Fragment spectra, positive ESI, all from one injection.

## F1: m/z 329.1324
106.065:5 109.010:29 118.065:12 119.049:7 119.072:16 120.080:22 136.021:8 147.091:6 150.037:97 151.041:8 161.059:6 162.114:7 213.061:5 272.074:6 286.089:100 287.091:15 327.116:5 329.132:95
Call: [M+H]+ of C18H20N2O2S, probably 3-methyl-4-(2-piperazin-1-ylphenyl)sulfanylbenzoic acid, Cc1cc(C(=O)O)ccc1Sc1ccccc1N1CCNCC1. Confidence 0.73. Eluted at 5.4 min.
Chance of each structure for C18H20N2O2S [M+H]+: 3-methyl-4-(2-piperazin-1-ylphenyl)sulfanylbenzoic acid, Cc1cc(C(=O)O)ccc1Sc1ccccc1N1CCNCC1 0.73; not listed 0.27
Annotated peaks: m/z 329.132 C18H21N2O2S+ precursor; m/z 286.089 C16H16NO2S+ (loss of C2H5N); m/z 272.074 C15H14NO2S+ (loss of C3H7N); m/z 161.059 C10H9O2+ (loss of C8H12N2S); m/z 150.037 C8H8NS+ (loss of C10H13NO2); m/z 147.091 C9H11N2+ (loss of C9H10O2S); m/z 136.021 C7H6NS+ (loss of C11H15NO2); m/z 120.080 C8H10N+; m/z 119.072 C8H9N+•; m/z 119.049 C8H7O+; m/z 118.065 C8H8N+; m/z 109.010 C6H5S+; m/z 106.065 C7H8N+

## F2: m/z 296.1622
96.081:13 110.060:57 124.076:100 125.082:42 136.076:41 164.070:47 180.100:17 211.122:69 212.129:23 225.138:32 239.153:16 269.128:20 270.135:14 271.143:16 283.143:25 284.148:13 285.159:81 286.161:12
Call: By mass alone: 136.076 C8H10NO+, 124.076 C7H10NO+, 96.081 C6H10N+. Formula: undetermined. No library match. Eluted at 5.4 min.

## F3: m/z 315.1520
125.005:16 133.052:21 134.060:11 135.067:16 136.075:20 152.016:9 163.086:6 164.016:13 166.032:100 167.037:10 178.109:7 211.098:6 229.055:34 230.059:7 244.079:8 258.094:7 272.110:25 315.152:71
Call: Tentatively 3-(2,4-dimethylphenyl)sulfanyl-4-piperazin-1-ylphenol, Cc1ccc(Sc2cc(O)ccc2N2CCNCC2)c(C)c1 or a related isomer (C18H22N2OS, [M+H]+). Confidence 0.52. Eluted at 5.4 min.
Annotated peaks: m/z 315.152 C18H23N2OS+ precursor; m/z 272.110 C16H18NOS+ (loss of C2H5N); m/z 258.094 C15H16NOS+ (loss of C3H7N); m/z 244.079 C14H14NOS+ (loss of C4H9N); m/z 229.055 C13H11NOS+•; m/z 166.032 C8H8NOS+ (loss of C10H15N); m/z 164.016 C8H6NOS+ (loss of C10H17N); m/z 163.086 C9H11N2O+ (loss of C9H12S); m/z 152.016 C7H6NOS+ (loss of C11H17N); m/z 136.075 C8H10NO+ (loss of C10H13NS); m/z 135.067 C8H9NO+•; m/z 134.060 C8H8NO+ (loss of C10H15NS); m/z 133.052 C8H7NO+•; m/z 125.005 C6H5OS+ (loss of C12H18N2)

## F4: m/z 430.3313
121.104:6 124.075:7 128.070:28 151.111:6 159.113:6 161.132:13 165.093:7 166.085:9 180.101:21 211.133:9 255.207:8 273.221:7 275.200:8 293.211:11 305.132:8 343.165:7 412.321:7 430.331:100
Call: Best ion formula, uncertain: C27H44NO3+. Eluted at 5.5 min.

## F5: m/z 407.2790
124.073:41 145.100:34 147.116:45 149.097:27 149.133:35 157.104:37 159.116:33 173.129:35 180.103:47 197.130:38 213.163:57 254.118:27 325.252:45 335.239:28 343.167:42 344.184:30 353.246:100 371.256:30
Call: Composition C24H39O5+; not identified further. Much of the strong signal is not assigned to this ion. Eluted at 5.5 min.

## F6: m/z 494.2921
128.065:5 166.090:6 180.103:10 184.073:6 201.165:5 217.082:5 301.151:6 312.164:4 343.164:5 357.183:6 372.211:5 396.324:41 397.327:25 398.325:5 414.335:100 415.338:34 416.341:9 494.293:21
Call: Ion C27H44NO5S+, likely [M+H]+ of C27H43NO5S; structure open. Confidence 0.76. Eluted at 5.6 min.
Annotated peaks: m/z 494.293 C27H44NO5S+ precursor; m/z 414.335 C27H44NO2+ (loss of SO3); m/z 396.324 C27H42NO+ (loss of H2O4S); m/z 166.090 C6H16NO2S+

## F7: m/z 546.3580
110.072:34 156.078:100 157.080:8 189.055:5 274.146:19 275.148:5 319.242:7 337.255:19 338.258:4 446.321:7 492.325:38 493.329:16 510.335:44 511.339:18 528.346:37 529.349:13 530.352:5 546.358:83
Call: Mass differences fit H2O to 528.346, 2 H2O to 510.335, 3 H2O to 492.325. Tentative formulas, best first: C28H53NO7P+ (91% of fragment height). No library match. Eluted at 5.6 min.

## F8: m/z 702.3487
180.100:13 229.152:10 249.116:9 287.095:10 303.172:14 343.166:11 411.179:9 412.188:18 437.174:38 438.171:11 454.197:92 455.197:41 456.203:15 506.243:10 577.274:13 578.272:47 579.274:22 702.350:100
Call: Tentative formulas, best first: C41H47F3N3O4+ (100% of fragment height). Top candidate: [M+H]+ of C41H46F3N3O4. If C41H47F3N3O4+: assigned ions: 577.274 C38H38FO4+, 438.171 C28H24NO4+, 437.174 C29H25O4+, 229.152 C9H20F3N2O+, 180.100 C8H13F3N+. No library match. Eluted at 5.7 min.

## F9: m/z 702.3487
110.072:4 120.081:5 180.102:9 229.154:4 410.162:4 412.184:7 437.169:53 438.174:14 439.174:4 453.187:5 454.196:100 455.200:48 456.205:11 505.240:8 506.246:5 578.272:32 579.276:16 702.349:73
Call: Tentative formulas, best first: C37H52NO12+ (97% of fragment height). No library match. Eluted at 5.7 min.

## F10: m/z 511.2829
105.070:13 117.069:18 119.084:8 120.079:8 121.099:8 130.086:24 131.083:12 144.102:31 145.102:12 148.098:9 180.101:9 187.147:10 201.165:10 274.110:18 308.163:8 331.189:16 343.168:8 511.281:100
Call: Ion C26H43N2O6S+, likely [M+H]+ of C26H42N2O6S; structure open. This scan alone may not settle the call. Confidence 0.71. Eluted at 5.7 min.
Chance of each structure for C26H42N2O6S [M+H]+: Leukotriene d4 methyl ester, CCCCCC=CCC=CC=CC=CC(SCC(N)C(=O)NCC(=O)O)C(O)CCCC(=O)OC 0.25; not listed 0.75
Annotated peaks: m/z 511.281 C26H43N2O6S+ precursor; m/z 343.168 C16H27N2O4S+ (loss of C10H16O2); m/z 331.189 C20H27O4+ (loss of C6H16N2O2S); m/z 274.110 C12H20NO4S+; m/z 201.165 C12H25S+; m/z 187.147 C14H19+; m/z 180.101 C10H14NO2+; m/z 144.102 C7H14NO2+; m/z 130.086 C6H12NO2+; m/z 119.084 C9H11+; m/z 117.069 C9H9+; m/z 105.070 C8H9+

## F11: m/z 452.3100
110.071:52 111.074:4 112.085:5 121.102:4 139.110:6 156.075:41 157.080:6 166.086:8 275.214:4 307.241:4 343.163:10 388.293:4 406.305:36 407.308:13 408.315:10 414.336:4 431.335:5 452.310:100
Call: Ion C24H42N3O5+, likely [M+H]+ of C24H41N3O5; structure open. Confidence 0.76. Eluted at 5.8 min.
Chance of each structure for C24H41N3O5 [M+H]+: O=C(O)CCCCCCCCCCCCCCCCC(=O)NC(Cc1cnc[nH]1)C(=O)O (in silico) 0.12; not listed 0.88
Annotated peaks: m/z 452.310 C24H42N3O5+ precursor; m/z 406.305 C23H40N3O3+ (loss of CH2O2); m/z 388.293 C23H38N3O2+ (loss of CH2O2 + H2O); m/z 307.241 C23H31+ (loss of CH11N3O5); m/z 166.086 C9H12NO2+; m/z 156.075 C6H10N3O2+; m/z 121.102 C9H13+; m/z 110.071 C5H8N3+

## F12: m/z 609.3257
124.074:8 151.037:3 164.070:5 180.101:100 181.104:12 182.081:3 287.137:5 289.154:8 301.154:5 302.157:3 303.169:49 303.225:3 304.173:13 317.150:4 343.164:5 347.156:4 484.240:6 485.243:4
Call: Ion C33H45N4O7+, likely [M+H]+ of C33H44N4O7; structure open. Confidence 0.84. Eluted at 5.9 min.
Chance of each structure for C33H44N4O7 [M+H]+: CCC1=C(C)C(Cc2[nH]c(Cc3[nH]c(CC4NC(=O)C(C)=C4CCO)c(C)c3CCC(=O)O)c(CCC(=O)O)c2C)NC1=O 0.30; CC=C1C(=O)NC(Cc2[nH]c(Cc3[nH]c(=CC4NC(=O)C(C)C4CC)c(=CO)c3CCC(=O)O)c(CCC(=O)O)c2C)C1C 0.04; CCC1C(=O)NC(Cc2[nH]c(Cc3[nH]c(C=C4NC(=O)C(C)C4CC)c(C)c3CCC(=O)O)c(CCC(=O)O)c2C)C1=CO 0.04; not listed 0.62
Annotated peaks: m/z 485.243 C30H33N2O4+ (loss of C3H12N2O3); m/z 484.240 C26H34N3O6+ (loss of C7H11NO); m/z 343.164 C19H23N2O4+; m/z 317.150 C17H21N2O4+; m/z 303.169 C17H23N2O3+; m/z 301.154 C17H21N2O3+; m/z 289.154 C16H21N2O3+; m/z 287.137 C16H19N2O3+; m/z 180.101 C10H14NO2+; m/z 164.070 C9H10NO2+

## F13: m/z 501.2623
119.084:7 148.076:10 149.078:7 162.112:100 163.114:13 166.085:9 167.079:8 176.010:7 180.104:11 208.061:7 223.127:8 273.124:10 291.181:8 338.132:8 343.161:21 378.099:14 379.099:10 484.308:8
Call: Best ion formula, uncertain: C27H42NaO5S+. This ion alone may not settle the call. Much of the strong signal is not assigned to this ion. Eluted at 5.9 min.

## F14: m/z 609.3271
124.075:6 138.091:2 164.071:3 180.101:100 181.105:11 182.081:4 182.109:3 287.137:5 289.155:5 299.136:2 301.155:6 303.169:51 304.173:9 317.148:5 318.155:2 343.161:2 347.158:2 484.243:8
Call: Ion C33H45N4O7+, likely [M+H]+ of C33H44N4O7; structure open. Confidence 0.85. Eluted at 5.9 min.
Chance of each structure for C33H44N4O7 [M+H]+: CCC1=C(C)C(Cc2[nH]c(Cc3[nH]c(CC4NC(=O)C(C)=C4CCO)c(C)c3CCC(=O)O)c(CCC(=O)O)c2C)NC1=O 0.30; CC=C1C(=O)NC(Cc2[nH]c(Cc3[nH]c(=CC4NC(=O)C(C)C4CC)c(=CO)c3CCC(=O)O)c(CCC(=O)O)c2C)C1C 0.04; CCC1C(=O)NC(Cc2[nH]c(Cc3[nH]c(C=C4NC(=O)C(C)C4CC)c(C)c3CCC(=O)O)c(CCC(=O)O)c2C)C1=CO 0.04; not listed 0.62
Annotated peaks: m/z 484.243 C26H34N3O6+ (loss of C7H11NO); m/z 317.148 C17H21N2O4+; m/z 303.169 C17H23N2O3+; m/z 301.155 C17H21N2O3+; m/z 289.155 C16H21N2O3+; m/z 287.137 C16H19N2O3+; m/z 180.101 C10H14NO2+; m/z 124.075 C7H10NO+

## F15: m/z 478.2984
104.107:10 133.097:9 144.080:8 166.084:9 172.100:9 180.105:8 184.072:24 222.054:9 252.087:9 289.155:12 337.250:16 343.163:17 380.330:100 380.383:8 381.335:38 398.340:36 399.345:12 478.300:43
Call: Best ion formula, uncertain: C27H44NO4S+. Confidence 0.52. Eluted at 5.9 min.
Annotated peaks: m/z 478.300 C27H44NO4S+ precursor; m/z 398.340 C27H44NO+ (loss of SO3); m/z 380.330 C27H42N+ (loss of H2O4S); m/z 337.250 C24H33O+ (loss of C3H11NO3S); m/z 184.072 C9H12O4+•; m/z 180.105 C7H18NO2S+; m/z 144.080 C10H10N+; m/z 104.107 C5H14NO+

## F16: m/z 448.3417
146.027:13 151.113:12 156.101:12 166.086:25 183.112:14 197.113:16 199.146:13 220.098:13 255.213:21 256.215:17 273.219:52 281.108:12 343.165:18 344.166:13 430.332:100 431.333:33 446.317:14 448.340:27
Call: Composition C27H46NO4+; not identified further. Eluted at 5.9 min.

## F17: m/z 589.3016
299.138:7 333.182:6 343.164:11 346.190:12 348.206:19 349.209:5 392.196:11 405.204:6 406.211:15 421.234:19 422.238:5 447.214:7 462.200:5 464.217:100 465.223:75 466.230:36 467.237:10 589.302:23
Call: Ion C33H41N4O6+, likely [M+H]+ of C33H40N4O6; structure open. Class: Tetrapyrroles and derivatives. Confidence 0.87. Eluted at 6.1 min.
Chance of each structure for C33H40N4O6 [M+H]+: CC=C1C(=CC2=NC(=Cc3[nH]c(CC4NC(=O)C(CC)=C4C)c(C)c3CCC(=O)O)C(CCC(=O)O)=C2C)NC(=O)C1C (in silico) 0.13; not listed 0.87
Annotated peaks: m/z 589.302 C33H41N4O6+ precursor; m/z 465.223 C28H33O6+ (loss of C5H8N4); m/z 464.217 C26H30N3O5+ (loss of C7H11NO); m/z 462.200 C26H28N3O5+ (loss of C7H13NO); m/z 447.214 C28H31O5+ (loss of C5H10N4O); m/z 406.211 C24H28N3O3+ (loss of C9H13NO3); m/z 405.204 C26H29O4+ (loss of C7H12N4O2); m/z 392.196 C23H26N3O3+ (loss of C10H15NO3); m/z 348.206 C22H26N3O+; m/z 346.190 C22H24N3O+; m/z 343.164 C19H23N2O4+; m/z 299.138 C17H19N2O3+

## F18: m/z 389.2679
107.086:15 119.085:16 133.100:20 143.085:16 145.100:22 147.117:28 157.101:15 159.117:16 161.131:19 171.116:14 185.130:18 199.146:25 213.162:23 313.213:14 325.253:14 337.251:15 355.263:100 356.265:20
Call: Composition C24H37O4+; not identified further. Confidence 1.00. Eluted at 6.1 min.
Annotated peaks: m/z 325.253 C23H33O+ (loss of CH2O2 + H2O); m/z 313.213 C21H29O2+ (loss of C3H8O2); m/z 213.162 C16H21+ (loss of C8H16O4); m/z 171.116 C13H15+; m/z 161.131 C12H17+; m/z 159.117 C12H15+; m/z 157.101 C12H13+; m/z 147.117 C11H15+; m/z 145.100 C11H13+; m/z 143.085 C11H11+; m/z 133.100 C10H13+; m/z 119.085 C9H11+; m/z 107.086 C8H11+

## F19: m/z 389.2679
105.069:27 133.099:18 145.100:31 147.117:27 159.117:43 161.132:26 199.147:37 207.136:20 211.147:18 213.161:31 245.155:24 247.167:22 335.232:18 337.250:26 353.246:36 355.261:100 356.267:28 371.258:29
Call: Composition C24H37O4+; not identified further. Eluted at 6.1 min.

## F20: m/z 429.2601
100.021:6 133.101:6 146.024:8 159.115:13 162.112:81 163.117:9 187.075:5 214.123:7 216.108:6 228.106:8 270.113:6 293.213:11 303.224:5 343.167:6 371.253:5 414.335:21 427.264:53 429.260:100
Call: Best ion formula, uncertain: C24H38NaO5+. This scan alone may not settle the call. Much of the strong signal is not assigned to this ion. Eluted at 6.1 min.

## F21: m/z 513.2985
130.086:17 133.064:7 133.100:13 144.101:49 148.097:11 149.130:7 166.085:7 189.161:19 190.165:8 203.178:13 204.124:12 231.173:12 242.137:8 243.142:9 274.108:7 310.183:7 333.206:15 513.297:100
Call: By mass alone: 148.097 C6H14NO3+, 133.100 C10H13+, 130.086 C6H12NO2+. Formula: undetermined. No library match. Eluted at 6.1 min.

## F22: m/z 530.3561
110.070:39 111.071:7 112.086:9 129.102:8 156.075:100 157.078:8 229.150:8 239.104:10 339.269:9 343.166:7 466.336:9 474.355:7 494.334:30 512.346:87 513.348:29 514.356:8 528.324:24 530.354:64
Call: Composition C30H48N3O5+; not identified further. Confidence 1.00. Eluted at 6.2 min.
Annotated peaks: m/z 530.354 C30H48N3O5+ precursor; m/z 512.346 C30H46N3O4+ (loss of H2O); m/z 494.334 C30H44N3O3+ (loss of 2 H2O); m/z 474.355 C29H48NO4+ (loss of CN2O); m/z 343.166 C19H23N2O4+ (loss of C11H25NO); m/z 339.269 C24H35O+ (loss of C6H13N3O4); m/z 129.102 C6H13N2O+; m/z 112.086 C5H10N3+; m/z 110.070 C5H8N3+

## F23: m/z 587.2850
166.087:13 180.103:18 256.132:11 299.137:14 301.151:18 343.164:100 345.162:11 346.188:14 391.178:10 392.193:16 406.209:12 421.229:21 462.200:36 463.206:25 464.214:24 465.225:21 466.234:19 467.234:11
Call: Best ion formula, uncertain: C33H39N4O6+. Class: Tetrapyrroles and derivatives. Confidence 0.88. Eluted at 6.3 min.
Chance of each structure for C33H38N4O6 [M+H]+: Phycourobilin, C=CC1=C(C)C(CC2=NC(=Cc3[nH]c(CC4NC(=O)C(C)=C4C=C)c(C)c3CCC(=O)O)C(CCC(=O)O)=C2C)NC1=O 0.20; C=CC1=C(C)C(Cc2[nH]c(C=c3[nH]c(=CC4=NC(=O)C(C)C4=CC)c(C)c3CCC(=O)O)c(CCC(=O)O)c2C)NC1=O 0.16; C=CC1=C(C)C(=O)NC1=Cc1[nH]c(Cc2[nH]c(CC3NC(=O)C(C=C)=C3C)c(C)c2CCC(=O)O)c(CCC(=O)O)c1C 0.03; not listed 0.61
Annotated peaks: m/z 467.234 C30H31N2O3+ (loss of C3H8N2O3); m/z 464.214 C26H30N3O5+ (loss of C7H9NO); m/z 463.206 C26H29N3O5+•; m/z 462.200 C26H28N3O5+ (loss of C7H11NO); m/z 421.229 C29H29N2O+ (loss of C4H10N2O5); m/z 406.209 C24H28N3O3+ (loss of C9H11NO3); m/z 391.178 C27H23N2O+ (loss of C6H16N2O5); m/z 346.188 C19H26N2O4+•; m/z 345.162 C27H21+; m/z 343.164 C19H23N2O4+; m/z 299.137 C17H19N2O3+; m/z 256.132 C16H18NO2+

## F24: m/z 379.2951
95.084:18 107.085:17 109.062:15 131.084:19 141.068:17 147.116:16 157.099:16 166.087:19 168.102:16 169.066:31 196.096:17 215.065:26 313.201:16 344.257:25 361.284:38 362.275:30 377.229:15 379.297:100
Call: Mass differences fit H2O to 361.284, H2O + NH3 to 344.257. By mass alone: 166.087 C9H12NO2+, 147.116 C11H15+, 107.085 C8H11+. Formula: undetermined. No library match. Eluted at 6.3 min.

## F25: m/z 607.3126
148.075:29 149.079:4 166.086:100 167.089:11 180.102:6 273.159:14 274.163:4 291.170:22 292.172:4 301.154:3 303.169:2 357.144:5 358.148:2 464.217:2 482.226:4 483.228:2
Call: Ion C33H43N4O7+, likely [M+H]+ of C33H42N4O7; structure open. Confidence 0.73. Eluted at 6.4 min.
Annotated peaks: m/z 482.226 C26H32N3O6+ (loss of C7H11NO); m/z 357.144 C19H21N2O5+; m/z 291.170 C16H23N2O3+; m/z 273.159 C16H21N2O2+; m/z 180.102 C10H14NO2+; m/z 166.086 C9H12NO2+; m/z 148.075 C9H10NO+

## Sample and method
Listed for the study as a whole: Homo sapiens, Rattus norvegicus
Acquired on: maXis
Preparation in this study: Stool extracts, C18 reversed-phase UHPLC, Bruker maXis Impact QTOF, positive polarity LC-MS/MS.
Material: stool
Method: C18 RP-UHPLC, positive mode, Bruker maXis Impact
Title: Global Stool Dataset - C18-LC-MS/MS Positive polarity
Tags: Stool
